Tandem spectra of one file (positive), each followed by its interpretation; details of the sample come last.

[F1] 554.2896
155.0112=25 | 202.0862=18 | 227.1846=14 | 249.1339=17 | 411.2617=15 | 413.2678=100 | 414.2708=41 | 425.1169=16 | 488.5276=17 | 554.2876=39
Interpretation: No annotation. tR 265 s.

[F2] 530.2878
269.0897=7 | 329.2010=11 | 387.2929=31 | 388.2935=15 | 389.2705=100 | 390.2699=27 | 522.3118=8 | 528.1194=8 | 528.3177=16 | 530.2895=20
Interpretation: Ion formula C26H45NO8P+; adduct and structure open. This scan alone may not settle the call. tR 266 s.

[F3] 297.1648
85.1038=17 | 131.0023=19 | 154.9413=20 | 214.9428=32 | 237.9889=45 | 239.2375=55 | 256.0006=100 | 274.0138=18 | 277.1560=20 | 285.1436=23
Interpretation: Unassigned. tR 267 s.

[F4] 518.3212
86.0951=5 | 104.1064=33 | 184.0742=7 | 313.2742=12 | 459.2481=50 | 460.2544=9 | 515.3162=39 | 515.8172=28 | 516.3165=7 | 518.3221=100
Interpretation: Ion formula C24H50NNaO7P+; adduct and structure open. This scan alone may not settle the call. tR 269 s.

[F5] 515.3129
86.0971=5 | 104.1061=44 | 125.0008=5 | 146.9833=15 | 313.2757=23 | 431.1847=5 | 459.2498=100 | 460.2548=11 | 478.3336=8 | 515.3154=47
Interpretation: Neutral losses: C4H8 to 459.2498. Fragments with one fitting formula: 104.1061 C5H14NO+. tR 270 s.

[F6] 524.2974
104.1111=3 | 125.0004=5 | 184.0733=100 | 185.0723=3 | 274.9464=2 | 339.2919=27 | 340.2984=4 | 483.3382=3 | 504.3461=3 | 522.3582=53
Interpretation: Ion C24H47NO9P+, likely [M+H]+ of C24H46NO9P; structure open. Estimated probability 0.88. tR 271 s.
Peak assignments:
125.0004 = C2H6O4P+
184.0733 = C5H15NO4P+

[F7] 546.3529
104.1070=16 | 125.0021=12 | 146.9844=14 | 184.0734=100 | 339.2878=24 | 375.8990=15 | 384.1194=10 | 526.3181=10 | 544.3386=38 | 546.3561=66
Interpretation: Tentatively the lipid LPC 20:3 (C28H52NO7P, [M+H]+). This scan alone may not settle the call. Estimated probability 0.69. tR 272 s.
Peak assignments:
104.1070 = C5H14NO+
146.9844 = C4H4O4P+
184.0734 = C5H15NO4P+
339.2878 = C21H39O3+
546.3561 = precursor

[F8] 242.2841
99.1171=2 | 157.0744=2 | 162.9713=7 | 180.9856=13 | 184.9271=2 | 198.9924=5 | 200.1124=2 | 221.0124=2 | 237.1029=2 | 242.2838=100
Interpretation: Tentative composition C16H36N+. tR 274 s.

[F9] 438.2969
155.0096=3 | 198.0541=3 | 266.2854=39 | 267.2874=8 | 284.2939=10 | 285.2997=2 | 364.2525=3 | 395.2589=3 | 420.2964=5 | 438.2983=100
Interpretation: Ion formula C21H45NO6P+; adduct and structure open. This scan alone may not settle the call. tR 279 s.

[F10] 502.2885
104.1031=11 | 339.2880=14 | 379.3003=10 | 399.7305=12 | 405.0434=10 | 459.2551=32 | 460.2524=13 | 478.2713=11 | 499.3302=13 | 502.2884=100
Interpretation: Tentative composition C23H46NNaO7P+. This scan alone may not settle the call. tR 280 s.

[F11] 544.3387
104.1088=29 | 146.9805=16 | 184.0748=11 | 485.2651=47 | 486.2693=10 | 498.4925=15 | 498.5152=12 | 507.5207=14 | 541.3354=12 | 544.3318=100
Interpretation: Neutral losses: C3H9N to 485.2651. tR 284 s.

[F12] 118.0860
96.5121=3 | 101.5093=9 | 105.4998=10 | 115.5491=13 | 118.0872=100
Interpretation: Ion formula C5H12NO2+; adduct and structure open. This scan alone may not settle the call. tR 285 s.

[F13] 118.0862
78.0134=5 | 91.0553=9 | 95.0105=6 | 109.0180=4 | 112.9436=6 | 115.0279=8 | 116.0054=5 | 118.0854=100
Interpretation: Tentative composition C5H12NO2+. tR 288 s.

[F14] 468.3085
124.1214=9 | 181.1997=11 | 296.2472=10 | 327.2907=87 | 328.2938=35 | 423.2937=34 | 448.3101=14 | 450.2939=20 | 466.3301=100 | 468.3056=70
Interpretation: Tentative composition C22H47NO7P+. tR 291 s.

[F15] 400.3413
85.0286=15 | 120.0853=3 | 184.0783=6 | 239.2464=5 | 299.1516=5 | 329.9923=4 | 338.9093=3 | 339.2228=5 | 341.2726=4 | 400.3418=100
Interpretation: Ion formula C23H46NO4+; adduct and structure open. tR 295 s.

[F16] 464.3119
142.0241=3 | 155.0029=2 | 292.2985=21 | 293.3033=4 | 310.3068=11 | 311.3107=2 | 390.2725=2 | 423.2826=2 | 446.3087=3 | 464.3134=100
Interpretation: Tentatively the lipid LPE O-18:2 (C23H46NO6P, [M+H]+). tR 296 s.

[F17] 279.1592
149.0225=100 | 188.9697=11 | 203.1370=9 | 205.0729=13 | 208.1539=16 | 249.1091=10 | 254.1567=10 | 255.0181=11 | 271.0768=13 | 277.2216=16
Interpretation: Tentative composition C16H23O4+. tR 304 s.

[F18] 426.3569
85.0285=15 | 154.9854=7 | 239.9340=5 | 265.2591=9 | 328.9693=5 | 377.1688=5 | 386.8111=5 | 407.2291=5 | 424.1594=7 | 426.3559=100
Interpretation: Tentative composition C25H48NO4+. tR 310 s.

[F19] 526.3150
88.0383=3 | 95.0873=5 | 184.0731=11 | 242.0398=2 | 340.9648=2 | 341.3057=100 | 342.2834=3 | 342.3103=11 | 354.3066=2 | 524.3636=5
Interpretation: Tentatively the lipid LPS 18:0 (C24H48NO9P, [M+H]+). Estimated probability 0.51. tR 311 s.
Peak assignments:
184.0731 = C5H15NO4P+
341.3057 = C21H41O3+

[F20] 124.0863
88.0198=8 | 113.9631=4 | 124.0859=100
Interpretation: Tentative composition C6H10N3+. This scan alone may not settle the call. tR 312 s.

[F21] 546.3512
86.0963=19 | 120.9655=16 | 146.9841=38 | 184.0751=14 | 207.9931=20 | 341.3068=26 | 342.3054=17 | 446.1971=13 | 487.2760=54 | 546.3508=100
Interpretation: Likely the lipid LPC 18:0 or its isomer PC O-18:0 (C26H54NO7P, [M+Na]+). tR 316 s.

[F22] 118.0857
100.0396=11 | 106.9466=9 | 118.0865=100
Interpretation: Tentative composition C5H12NO2+. This scan alone may not settle the call. tR 319 s.

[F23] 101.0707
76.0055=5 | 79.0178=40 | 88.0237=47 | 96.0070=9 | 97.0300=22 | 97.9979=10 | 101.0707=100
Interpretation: Ion C4H9N2O+, likely [M+H]+ of C4H8N2O; structure open. tR 320 s.

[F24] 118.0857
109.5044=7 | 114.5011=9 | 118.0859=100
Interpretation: Tentative composition C5H12NO2+. This scan alone may not settle the call. tR 321 s.

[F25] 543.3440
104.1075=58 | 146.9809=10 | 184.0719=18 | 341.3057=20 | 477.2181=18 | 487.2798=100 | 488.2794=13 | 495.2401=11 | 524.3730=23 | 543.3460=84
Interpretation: Neutral losses: C4H8 to 487.2798. Fragments with one fitting formula: 104.1075 C5H14NO+. tR 327 s.

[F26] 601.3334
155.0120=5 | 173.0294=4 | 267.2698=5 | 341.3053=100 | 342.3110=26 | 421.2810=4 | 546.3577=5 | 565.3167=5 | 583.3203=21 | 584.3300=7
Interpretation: Likely the lipid LPI 18:0 (C27H53O12P, [M+H]+). Estimated probability 0.90. tR 329 s.
Peak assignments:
341.3053 = C21H41O3+
583.3203 = C27H52O11P+

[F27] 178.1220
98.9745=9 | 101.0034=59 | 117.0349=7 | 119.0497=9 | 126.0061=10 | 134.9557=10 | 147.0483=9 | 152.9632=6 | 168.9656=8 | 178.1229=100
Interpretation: Tentative composition C11H16NO+. This scan alone may not settle the call. tR 334 s.

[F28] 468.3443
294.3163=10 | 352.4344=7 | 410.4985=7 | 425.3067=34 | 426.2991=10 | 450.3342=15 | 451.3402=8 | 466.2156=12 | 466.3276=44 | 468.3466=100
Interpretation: Ion formula C23H51NO6P+; adduct and structure open. This scan alone may not settle the call. tR 337 s.

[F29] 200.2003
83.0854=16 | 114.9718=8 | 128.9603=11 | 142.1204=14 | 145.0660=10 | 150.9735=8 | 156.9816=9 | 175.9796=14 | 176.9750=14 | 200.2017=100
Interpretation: Tentative composition C12H26NO+. tR 338 s.

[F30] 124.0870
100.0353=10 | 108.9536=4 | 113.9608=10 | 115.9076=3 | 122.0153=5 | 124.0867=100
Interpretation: Tentative composition C6H10N3+. tR 343 s.

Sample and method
Sample origin: Mus musculus
MS platform: maXis
Health: autism spectrum disorder model
Study: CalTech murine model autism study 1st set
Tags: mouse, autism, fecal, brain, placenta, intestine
